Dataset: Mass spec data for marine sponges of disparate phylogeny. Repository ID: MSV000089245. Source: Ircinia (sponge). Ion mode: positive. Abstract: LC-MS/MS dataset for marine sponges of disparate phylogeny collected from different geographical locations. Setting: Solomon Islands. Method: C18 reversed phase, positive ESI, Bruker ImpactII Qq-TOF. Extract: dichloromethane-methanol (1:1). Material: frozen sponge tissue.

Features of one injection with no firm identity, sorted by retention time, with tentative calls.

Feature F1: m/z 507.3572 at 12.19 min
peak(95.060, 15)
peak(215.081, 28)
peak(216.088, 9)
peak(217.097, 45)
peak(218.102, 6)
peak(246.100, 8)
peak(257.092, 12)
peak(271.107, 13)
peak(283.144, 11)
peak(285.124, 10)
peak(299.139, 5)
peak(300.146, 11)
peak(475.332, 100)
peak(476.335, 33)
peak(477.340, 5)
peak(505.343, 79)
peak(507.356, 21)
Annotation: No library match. Formula: undetermined. Precursor loses CH4O to 475.332. By mass alone: 95.060 C5H7N2+.

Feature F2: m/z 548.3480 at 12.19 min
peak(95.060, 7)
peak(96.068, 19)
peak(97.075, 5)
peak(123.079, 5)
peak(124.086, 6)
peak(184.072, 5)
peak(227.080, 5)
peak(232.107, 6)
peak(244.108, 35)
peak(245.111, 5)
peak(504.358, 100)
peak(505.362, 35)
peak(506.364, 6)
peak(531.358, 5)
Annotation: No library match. Formula: undetermined. Precursor loses CO2 to 504.358. By mass alone: 95.060 C5H7N2+.

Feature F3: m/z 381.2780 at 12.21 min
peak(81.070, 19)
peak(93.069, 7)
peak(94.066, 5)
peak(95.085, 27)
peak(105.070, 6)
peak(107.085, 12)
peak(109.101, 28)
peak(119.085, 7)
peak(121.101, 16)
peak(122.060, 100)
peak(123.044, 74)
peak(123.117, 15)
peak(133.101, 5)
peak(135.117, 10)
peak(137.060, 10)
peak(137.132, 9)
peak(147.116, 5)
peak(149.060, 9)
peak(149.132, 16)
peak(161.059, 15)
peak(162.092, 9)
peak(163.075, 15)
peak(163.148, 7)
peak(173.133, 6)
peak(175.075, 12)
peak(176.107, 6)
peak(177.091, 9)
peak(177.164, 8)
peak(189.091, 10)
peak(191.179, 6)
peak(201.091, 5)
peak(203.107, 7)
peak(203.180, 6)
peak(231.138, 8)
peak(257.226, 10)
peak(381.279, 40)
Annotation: The ion is C26H37O2+. Class: Prenol lipids. (p = 0.92).
Annotated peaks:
- 381.279 C26H37O2+ precursor
- 257.226 C19H29+
- 231.138 C15H19O2+
- 203.180 C15H23+
- 203.107 C13H15O2+
- 201.091 C13H13O2+
- 191.179 C14H23+
- 189.091 C12H13O2+
- 177.164 C13H21+
- 177.091 C11H13O2+
- 175.075 C11H11O2+
- 173.133 C13H17+
- 163.148 C12H19+
- 163.075 C10H11O2+
- 161.059 C10H9O2+
- 149.132 C11H17+
- 149.060 C9H9O2+
- 147.116 C11H15+
- 137.132 C10H17+
- 137.060 C8H9O2+
- 135.117 C10H15+
- 133.101 C10H13+
- 123.117 C9H15+
- 123.044 C7H7O2+
- 121.101 C9H13+
- 119.085 C9H11+
- 109.101 C8H13+
- 107.085 C8H11+
- 105.070 C8H9+
- 95.085 C7H11+
- 93.069 C7H9+
- 81.070 C6H9+

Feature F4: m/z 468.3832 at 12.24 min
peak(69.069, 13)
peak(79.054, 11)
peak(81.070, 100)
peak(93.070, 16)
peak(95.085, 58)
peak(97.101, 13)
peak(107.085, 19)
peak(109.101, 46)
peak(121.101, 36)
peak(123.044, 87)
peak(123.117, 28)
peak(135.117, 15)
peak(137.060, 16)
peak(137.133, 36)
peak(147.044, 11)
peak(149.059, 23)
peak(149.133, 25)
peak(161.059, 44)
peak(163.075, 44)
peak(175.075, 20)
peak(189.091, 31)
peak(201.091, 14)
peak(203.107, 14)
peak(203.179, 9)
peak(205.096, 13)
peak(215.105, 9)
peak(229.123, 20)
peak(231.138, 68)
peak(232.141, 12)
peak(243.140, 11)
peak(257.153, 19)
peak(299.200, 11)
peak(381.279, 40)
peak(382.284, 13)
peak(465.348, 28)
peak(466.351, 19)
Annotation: Best ion formula, uncertain: C31H50NO2+. (p = 0.63).
Annotated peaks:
- 381.279 C26H37O2+ (loss of C5H13N)
- 299.200 C20H27O2+
- 257.153 C17H21O2+
- 231.138 C15H19O2+
- 229.123 C15H17O2+
- 215.105 C14H15O2+
- 203.179 C15H23+
- 203.107 C13H15O2+
- 201.091 C13H13O2+
- 189.091 C12H13O2+
- 175.075 C11H11O2+
- 163.075 C10H11O2+
- 161.059 C10H9O2+
- 149.133 C11H17+
- 149.059 C9H9O2+
- 147.044 C9H7O2+
- 137.133 C10H17+
- 137.060 C8H9O2+
- 135.117 C10H15+
- 123.117 C9H15+
- 123.044 C7H7O2+
- 121.101 C9H13+
- 109.101 C8H13+
- 107.085 C8H11+
- 97.101 C7H13+
- 95.085 C7H11+
- 93.070 C7H9+
- 81.070 C6H9+
- 79.054 C6H7+
- 69.069 C5H9+

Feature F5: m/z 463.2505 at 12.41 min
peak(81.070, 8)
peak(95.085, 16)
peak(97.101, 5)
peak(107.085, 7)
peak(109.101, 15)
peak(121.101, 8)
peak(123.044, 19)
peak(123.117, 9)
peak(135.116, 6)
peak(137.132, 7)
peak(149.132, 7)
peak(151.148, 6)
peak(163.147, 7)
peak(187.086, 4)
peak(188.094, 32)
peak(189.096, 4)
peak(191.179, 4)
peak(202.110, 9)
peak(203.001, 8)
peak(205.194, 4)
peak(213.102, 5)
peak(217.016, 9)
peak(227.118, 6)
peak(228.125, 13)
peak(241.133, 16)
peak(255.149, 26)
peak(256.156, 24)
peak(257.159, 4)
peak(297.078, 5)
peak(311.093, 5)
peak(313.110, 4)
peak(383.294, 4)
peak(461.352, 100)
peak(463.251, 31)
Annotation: Likely formula C26H38O5S ([M+H]+, ion C26H39O5S+). Some main peaks are unassigned, so the spectrum may be mixed.

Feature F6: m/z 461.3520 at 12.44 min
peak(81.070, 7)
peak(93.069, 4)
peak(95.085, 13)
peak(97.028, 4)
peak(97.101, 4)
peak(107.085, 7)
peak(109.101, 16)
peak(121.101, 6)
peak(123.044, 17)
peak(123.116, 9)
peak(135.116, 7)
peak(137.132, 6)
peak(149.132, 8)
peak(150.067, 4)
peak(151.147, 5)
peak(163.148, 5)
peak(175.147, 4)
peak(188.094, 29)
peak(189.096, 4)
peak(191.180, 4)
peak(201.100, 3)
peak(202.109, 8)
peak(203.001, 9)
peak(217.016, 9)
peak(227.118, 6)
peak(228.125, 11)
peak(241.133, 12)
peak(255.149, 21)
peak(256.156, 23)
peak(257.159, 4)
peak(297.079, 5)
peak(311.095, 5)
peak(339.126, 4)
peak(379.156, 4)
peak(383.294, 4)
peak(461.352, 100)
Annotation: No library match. Formula: undetermined. By mass alone: 163.148 C12H19+, 149.132 C11H17+, 135.116 C10H15+, 123.116 C9H15+, 121.101 C9H13+, 109.101 C8H13+, 107.085 C8H11+, 97.101 C7H13+, 95.085 C7H11+, 81.070 C6H9+.

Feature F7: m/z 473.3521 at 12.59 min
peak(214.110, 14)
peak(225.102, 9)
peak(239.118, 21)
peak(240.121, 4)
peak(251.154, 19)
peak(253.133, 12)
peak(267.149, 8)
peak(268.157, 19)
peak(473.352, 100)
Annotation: Best ion formula, uncertain: C32H45N2O+. This ion alone may not settle the call. (p = 0.77).
Annotated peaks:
- 473.352 C32H45N2O+ precursor
- 267.149 C17H19N2O+
- 253.133 C16H17N2O+
- 251.154 C17H19N2+
- 239.118 C15H15N2O+
- 225.102 C14H13N2O+

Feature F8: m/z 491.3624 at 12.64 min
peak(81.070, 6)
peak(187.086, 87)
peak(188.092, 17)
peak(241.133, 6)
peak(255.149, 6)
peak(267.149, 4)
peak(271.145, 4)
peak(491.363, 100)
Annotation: [M+H]+ of C32H46N2O2; a weak lead is CCOCC1CCC2(CC)C(CCC3C4CCC(C(=O)Nc5ccc(C#N)cc5C)C4(C)CCC32)C1 or something close to it. (p = 0.51).
Annotated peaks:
- 491.363 C32H47N2O2+ precursor
- 271.145 C16H19N2O2+
- 267.149 C17H19N2O+
- 255.149 C16H19N2O+
- 241.133 C15H17N2O+
- 187.086 C11H11N2O+
- 81.070 C6H9+

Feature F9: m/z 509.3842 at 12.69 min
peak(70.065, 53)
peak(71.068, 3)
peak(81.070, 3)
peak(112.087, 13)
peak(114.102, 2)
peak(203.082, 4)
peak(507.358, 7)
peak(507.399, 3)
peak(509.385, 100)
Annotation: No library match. Formula: undetermined. By mass alone: 81.070 C6H9+, 70.065 C4H8N+. Possible markers: 70.065 (proline immonium).

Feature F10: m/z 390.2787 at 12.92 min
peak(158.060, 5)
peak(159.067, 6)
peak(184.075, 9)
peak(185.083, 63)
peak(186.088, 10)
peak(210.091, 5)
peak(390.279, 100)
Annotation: Best ion formula, uncertain: C27H36NO+. (p = 0.58).
Annotated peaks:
- 390.279 C27H36NO+ precursor
- 210.091 C14H12NO+
- 184.075 C12H10NO+
- 158.060 C10H8NO+

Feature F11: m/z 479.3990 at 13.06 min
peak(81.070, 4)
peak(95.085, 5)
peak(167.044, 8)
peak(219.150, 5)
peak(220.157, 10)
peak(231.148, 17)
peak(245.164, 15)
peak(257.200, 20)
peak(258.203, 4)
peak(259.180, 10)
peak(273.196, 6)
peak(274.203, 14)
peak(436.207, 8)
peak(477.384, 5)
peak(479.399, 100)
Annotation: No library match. Formula candidates: C32H51N2O+, score 0.73. Top candidate: [M+H]+ of C32H50N2O. Assuming C32H51N2O+: fragments: 273.196 C17H25N2O+, 259.180 C16H23N2O+, 257.200 C17H25N2+, 245.164 C15H21N2O+, 231.148 C14H19N2O+, 219.150 C13H19N2O+, 95.085 C7H11+, 81.070 C6H9+.

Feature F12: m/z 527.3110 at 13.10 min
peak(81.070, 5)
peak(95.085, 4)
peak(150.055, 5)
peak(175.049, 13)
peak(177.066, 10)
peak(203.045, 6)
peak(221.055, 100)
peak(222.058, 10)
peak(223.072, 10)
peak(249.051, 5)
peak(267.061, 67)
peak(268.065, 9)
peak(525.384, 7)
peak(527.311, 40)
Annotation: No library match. Formula candidates: C30H43N2O6+, score 0.25.

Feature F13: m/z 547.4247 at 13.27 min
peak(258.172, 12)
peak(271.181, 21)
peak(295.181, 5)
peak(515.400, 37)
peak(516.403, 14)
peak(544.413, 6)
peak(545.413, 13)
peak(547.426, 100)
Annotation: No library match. Formula candidates: C36H55N2O2+, score 0.23. Precursor loses CH4O to 515.400.

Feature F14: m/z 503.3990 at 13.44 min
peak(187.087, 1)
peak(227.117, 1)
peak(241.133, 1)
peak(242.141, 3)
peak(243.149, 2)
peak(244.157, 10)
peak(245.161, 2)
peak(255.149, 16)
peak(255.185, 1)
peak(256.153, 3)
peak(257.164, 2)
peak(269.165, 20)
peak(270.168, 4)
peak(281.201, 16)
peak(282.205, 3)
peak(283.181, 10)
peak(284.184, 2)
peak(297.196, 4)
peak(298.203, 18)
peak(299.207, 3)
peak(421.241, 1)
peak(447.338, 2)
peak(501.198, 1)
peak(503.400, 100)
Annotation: Best ion formula, uncertain: C34H51N2O+. (p = 0.66).
Annotated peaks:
- 503.400 C34H51N2O+ precursor
- 447.338 C30H43N2O+ (loss of C4H8)
- 297.196 C19H25N2O+
- 283.181 C18H23N2O+
- 281.201 C19H25N2+
- 269.165 C17H21N2O+
- 257.164 C16H21N2O+
- 255.185 C17H23N2+
- 255.149 C16H19N2O+
- 243.149 C15H19N2O+
- 241.133 C15H17N2O+
- 227.117 C14H15N2O+
- 187.087 C11H11N2O+

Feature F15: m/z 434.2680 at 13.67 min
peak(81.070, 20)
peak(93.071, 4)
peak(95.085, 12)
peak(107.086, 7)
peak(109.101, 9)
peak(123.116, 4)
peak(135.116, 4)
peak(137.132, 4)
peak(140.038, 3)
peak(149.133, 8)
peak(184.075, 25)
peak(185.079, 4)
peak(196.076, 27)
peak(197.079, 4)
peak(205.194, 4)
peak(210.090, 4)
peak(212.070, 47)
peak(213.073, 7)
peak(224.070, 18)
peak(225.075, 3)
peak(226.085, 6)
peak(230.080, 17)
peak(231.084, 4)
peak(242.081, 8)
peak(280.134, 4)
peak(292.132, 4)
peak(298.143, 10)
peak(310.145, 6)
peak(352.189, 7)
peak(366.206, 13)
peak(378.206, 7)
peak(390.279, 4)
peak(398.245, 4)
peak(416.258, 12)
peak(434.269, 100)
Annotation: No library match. Formula candidates: C28H36NO3+, score 0.82; C20H40N3O5S+, score 0.10. Top candidate: [M+H]+ of C28H35NO3. Assuming C28H36NO3+: fragment formulas: 416.258 C28H34NO2+, 398.245 C28H32NO+, 390.279 C27H36NO+, 378.206 C24H28NO3+, 366.206 C23H28NO3+, 352.189 C22H26NO3+, 310.145 C19H20NO3+, 298.143 C18H20NO3+, 292.132 C19H18NO2+, 280.134 C18H18NO2+, 242.081 C14H12NO3+, 230.080 C13H12NO3+, 226.085 C14H12NO2+, 224.070 C14H10NO2+, 212.070 C13H10NO2+, 210.090 C14H12NO+, 205.194 C15H25+, 196.076 C13H10NO+, 184.075 C12H10NO+, 149.133 C11H17+, 137.132 C10H17+, 135.116 C10H15+, 123.116 C9H15+, 109.101 C8H13+, 107.086 C8H11+, 95.085 C7H11+, 93.071 C7H9+, 81.070 C6H9+. Precursor loses H2O to 416.258, C4H8 to 378.206, C5H8 to 366.206.

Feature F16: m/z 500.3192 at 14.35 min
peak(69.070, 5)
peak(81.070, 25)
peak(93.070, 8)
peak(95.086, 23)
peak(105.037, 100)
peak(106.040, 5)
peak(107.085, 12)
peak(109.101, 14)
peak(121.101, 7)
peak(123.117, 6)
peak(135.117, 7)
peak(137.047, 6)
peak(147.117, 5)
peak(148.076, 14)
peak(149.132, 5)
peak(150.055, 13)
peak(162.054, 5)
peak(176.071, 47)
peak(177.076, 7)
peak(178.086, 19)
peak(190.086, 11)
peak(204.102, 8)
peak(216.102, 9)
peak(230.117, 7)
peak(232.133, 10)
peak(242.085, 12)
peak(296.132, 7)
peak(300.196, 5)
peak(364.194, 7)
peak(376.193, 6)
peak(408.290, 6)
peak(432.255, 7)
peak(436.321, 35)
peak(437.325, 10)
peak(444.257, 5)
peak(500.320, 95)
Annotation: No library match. Formula candidates: C30H46NO3S+, score 0.14. By mass alone: 135.117 C10H15+, 123.117 C9H15+, 121.101 C9H13+, 109.101 C8H13+, 107.085 C8H11+, 95.086 C7H11+, 93.070 C7H9+, 81.070 C6H9+, 69.070 C5H9+.
